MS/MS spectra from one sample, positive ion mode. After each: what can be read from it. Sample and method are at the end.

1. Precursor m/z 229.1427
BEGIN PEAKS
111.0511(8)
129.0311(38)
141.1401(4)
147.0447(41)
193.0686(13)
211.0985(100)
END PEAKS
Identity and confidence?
Tentative composition C12H21O4+. A better scan would help confirm this. Much of the strong signal is not assigned to this ion. Elutes at 414 s.

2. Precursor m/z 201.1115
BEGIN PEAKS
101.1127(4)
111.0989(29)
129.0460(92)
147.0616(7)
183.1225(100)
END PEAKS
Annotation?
Tentative composition C10H17O4+. A better scan would help confirm this. Much of the strong signal is not assigned to this ion. Elutes at 414 s.

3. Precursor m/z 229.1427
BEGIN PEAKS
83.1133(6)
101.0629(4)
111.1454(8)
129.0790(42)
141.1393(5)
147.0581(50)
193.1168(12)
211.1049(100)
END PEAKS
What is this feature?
Tentative composition C12H21O4+. A better scan would help confirm this. Much of the strong signal is not assigned to this ion. Elutes at 415 s.

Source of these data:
Species: Homo sapiens
MS platform: LTQ Orbitrap Velos (Thermo Scientific)
Run details: material: maternal plasma
Project: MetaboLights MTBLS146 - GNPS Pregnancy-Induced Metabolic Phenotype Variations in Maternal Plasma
